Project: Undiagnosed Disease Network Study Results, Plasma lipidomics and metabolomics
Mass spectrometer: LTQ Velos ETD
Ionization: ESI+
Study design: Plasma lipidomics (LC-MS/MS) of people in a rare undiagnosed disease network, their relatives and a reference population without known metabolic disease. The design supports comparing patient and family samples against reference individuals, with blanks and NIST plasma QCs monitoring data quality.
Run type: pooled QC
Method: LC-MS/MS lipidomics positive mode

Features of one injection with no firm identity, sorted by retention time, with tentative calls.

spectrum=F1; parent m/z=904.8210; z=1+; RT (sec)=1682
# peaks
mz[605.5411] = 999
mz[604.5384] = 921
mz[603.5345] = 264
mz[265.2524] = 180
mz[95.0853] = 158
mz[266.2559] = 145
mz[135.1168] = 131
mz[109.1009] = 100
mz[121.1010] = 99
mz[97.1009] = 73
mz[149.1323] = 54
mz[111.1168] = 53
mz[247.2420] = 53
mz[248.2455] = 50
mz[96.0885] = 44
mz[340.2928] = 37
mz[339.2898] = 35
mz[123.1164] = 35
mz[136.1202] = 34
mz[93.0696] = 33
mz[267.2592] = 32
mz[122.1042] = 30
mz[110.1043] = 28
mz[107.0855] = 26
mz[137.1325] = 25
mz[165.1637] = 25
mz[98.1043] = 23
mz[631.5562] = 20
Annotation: The ion is C57H108NO6+. The selected precursor is its M+2 isotope peak.

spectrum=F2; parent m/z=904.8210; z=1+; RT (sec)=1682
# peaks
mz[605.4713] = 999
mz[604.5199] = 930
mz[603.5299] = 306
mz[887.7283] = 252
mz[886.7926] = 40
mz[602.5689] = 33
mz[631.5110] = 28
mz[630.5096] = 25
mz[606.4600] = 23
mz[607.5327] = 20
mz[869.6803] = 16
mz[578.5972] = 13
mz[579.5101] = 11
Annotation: The ion is C57H108NO6+. The selected precursor is its M+2 isotope peak.

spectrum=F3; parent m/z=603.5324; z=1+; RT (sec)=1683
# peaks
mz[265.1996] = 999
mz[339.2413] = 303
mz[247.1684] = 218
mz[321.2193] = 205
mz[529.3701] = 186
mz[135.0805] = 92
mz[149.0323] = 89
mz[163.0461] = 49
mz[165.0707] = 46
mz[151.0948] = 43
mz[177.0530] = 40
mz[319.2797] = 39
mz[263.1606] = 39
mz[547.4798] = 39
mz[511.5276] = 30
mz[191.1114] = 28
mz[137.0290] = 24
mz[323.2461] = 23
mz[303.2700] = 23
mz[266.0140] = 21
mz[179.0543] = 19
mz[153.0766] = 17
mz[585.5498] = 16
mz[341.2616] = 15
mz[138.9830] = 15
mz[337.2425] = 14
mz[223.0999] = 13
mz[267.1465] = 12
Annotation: The ion is C39H71O4+. This scan alone may not settle the call. Some main peaks are unassigned, so the spectrum may be mixed.

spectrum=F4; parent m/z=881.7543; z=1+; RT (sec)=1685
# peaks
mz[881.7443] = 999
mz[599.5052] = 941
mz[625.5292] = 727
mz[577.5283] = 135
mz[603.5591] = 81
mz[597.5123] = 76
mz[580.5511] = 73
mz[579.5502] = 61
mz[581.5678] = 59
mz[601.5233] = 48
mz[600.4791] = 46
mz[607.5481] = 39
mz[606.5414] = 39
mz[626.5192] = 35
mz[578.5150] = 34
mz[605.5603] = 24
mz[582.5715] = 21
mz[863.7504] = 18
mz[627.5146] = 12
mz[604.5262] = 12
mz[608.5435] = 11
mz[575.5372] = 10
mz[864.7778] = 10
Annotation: C55H102NaO6+; most likely C55H102O6 as [M+Na]+. No structure assigned. Likely class: Glycerolipids. This scan alone may not settle the call.
Peak formulas, by exact mass: 579.5502: C41H71O+; 599.5052: C39H67O4+

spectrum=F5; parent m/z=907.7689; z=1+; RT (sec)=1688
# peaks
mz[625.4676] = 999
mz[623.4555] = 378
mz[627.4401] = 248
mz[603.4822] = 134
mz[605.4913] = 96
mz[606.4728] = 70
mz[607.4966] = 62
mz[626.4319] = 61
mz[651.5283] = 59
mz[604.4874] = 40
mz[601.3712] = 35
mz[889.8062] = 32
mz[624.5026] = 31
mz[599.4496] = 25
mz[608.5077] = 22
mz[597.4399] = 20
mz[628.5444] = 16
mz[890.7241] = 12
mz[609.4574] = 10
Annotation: The ion is C54H103N2O8+. This scan alone may not settle the call.
Peak formulas, by exact mass: 603.4822: C34H67O8+; 606.4728: C36H64NO6+; 625.4676: C36H65O8+

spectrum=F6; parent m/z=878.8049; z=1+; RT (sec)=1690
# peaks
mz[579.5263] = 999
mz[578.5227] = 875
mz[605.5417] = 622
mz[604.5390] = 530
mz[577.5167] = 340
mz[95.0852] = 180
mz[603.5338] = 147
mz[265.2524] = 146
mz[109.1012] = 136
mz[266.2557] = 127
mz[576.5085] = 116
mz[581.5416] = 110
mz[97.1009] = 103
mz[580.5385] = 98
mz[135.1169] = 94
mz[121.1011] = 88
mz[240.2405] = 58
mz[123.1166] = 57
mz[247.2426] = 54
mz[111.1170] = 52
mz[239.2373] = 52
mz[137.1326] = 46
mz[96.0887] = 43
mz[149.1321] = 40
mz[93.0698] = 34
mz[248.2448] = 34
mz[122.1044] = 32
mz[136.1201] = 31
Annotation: Best ion formula, uncertain: C55H106NO6+. The selected precursor is its M+2 isotope peak.

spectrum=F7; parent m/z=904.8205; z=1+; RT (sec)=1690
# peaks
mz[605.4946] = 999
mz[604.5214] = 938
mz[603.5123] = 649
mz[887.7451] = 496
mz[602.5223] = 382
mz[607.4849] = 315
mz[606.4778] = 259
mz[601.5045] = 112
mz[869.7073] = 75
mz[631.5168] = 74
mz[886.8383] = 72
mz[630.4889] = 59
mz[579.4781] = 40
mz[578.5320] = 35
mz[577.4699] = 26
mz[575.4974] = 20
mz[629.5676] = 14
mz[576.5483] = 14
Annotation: Best ion formula, uncertain: C57H108NO6+. The selected precursor is its M+2 isotope peak.

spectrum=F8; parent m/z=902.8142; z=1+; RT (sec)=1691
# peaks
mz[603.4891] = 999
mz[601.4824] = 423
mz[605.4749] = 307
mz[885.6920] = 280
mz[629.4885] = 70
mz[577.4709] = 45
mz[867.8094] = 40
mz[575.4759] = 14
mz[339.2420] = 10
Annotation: Best ion formula, uncertain: C57H108NO6+.

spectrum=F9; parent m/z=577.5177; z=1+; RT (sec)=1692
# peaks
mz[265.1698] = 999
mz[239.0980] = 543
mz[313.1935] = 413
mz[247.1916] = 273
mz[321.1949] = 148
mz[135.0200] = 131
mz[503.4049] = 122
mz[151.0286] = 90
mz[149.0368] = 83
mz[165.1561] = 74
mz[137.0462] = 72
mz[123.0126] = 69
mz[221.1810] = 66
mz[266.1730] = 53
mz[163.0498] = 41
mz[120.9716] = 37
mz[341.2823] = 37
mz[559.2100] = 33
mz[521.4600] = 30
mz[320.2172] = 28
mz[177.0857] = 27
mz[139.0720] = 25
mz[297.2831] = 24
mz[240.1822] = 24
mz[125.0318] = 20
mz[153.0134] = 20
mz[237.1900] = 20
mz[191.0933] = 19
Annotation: The ion is C37H69O4+. This scan alone may not settle the call. Some main peaks are unassigned, so the spectrum may be mixed.

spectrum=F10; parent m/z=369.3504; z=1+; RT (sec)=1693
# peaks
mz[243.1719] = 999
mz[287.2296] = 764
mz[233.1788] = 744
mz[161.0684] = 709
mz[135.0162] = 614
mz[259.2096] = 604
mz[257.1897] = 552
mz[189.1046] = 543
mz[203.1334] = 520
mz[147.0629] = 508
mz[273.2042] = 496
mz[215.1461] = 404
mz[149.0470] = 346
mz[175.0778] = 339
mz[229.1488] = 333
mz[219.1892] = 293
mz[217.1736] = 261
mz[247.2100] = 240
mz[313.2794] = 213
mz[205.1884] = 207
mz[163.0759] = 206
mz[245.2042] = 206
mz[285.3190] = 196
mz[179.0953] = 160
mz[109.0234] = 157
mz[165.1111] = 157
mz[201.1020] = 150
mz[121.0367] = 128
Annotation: The ion is C27H45+. This scan alone may not settle the call. Some main peaks are unassigned, so the spectrum may be mixed.

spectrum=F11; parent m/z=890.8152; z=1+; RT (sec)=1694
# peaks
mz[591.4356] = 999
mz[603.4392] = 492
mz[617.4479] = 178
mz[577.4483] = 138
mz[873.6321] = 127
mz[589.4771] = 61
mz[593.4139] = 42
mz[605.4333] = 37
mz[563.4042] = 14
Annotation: The ion is C56H108NO6+. This scan alone may not settle the call. Some main peaks are unassigned, so the spectrum may be mixed.

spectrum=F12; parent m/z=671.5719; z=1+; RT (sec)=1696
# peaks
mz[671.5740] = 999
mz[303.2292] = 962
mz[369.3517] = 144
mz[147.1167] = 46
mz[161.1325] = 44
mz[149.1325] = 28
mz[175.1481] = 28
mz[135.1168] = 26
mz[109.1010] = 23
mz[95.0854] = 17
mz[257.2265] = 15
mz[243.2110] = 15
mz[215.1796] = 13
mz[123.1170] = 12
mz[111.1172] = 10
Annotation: A weak lead: CE 18:2, C45H76O2, [M+Na]+.
Peak formulas, by exact mass: 147.1167: C11H15+; 161.1325: C12H17+; 303.2292: C18H32NaO2+; 369.3517: C27H45+; 671.5740: C45H76NaO2+ precursor

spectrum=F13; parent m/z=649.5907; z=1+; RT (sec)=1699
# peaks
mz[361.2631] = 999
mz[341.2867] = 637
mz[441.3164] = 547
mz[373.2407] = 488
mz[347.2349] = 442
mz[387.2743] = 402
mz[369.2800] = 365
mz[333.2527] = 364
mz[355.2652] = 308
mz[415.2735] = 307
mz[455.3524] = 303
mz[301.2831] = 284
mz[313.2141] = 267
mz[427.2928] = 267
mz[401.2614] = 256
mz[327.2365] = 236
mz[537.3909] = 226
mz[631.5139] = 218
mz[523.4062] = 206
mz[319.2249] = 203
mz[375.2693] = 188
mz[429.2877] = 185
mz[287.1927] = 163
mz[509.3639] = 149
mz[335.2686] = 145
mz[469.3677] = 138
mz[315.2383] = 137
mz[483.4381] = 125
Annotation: Best ion formula, uncertain: C45H77O2+. This scan alone may not settle the call. Some main peaks are unassigned, so the spectrum may be mixed.

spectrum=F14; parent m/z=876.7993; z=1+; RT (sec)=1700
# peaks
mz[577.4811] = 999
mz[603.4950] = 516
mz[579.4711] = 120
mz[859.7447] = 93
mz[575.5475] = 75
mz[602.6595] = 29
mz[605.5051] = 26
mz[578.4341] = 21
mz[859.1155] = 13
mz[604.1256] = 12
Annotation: Best ion formula, uncertain: C55H106NO6+.
Peak formulas, by exact mass: 577.4811: C36H65O5+

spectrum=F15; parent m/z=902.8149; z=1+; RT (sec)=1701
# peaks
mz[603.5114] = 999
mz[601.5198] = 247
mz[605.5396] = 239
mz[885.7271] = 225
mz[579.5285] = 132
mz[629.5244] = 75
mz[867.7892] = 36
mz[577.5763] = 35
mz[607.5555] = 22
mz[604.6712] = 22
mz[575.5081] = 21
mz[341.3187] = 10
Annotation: The ion is C57H108NO6+. This scan alone may not settle the call. Some main peaks are unassigned, so the spectrum may be mixed.

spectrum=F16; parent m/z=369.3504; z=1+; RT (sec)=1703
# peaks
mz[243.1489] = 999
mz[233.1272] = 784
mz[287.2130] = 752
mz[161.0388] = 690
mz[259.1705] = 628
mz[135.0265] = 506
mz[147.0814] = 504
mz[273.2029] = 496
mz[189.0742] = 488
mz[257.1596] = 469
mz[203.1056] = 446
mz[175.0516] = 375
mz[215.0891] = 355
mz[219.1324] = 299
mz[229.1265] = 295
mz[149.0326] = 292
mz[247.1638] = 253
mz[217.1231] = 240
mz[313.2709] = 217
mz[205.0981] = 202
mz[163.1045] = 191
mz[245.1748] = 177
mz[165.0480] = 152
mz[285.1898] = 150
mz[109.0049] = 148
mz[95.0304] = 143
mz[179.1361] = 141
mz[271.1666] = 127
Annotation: The ion is C27H45+. This scan alone may not settle the call. Some main peaks are unassigned, so the spectrum may be mixed.

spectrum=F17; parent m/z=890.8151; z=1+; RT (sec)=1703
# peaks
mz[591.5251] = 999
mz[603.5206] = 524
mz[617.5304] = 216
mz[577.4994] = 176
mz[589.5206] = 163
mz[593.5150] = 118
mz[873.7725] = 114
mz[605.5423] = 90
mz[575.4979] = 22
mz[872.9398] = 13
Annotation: The ion is C56H108NO6+.

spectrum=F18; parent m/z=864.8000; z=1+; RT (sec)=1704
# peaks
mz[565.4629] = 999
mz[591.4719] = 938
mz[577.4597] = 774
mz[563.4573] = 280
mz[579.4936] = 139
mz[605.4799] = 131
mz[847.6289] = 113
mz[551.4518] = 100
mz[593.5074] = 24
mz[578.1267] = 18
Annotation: The ion is C54H106NO6+. This scan alone may not settle the call. Some main peaks are unassigned, so the spectrum may be mixed.

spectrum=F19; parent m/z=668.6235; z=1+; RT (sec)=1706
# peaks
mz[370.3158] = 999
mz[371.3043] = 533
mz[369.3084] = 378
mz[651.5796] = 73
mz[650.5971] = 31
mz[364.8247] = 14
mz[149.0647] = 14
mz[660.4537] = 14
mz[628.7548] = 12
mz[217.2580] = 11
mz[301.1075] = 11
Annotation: Best ion formula, uncertain: C45H80NO2+. The selected precursor is its M+2 isotope peak.
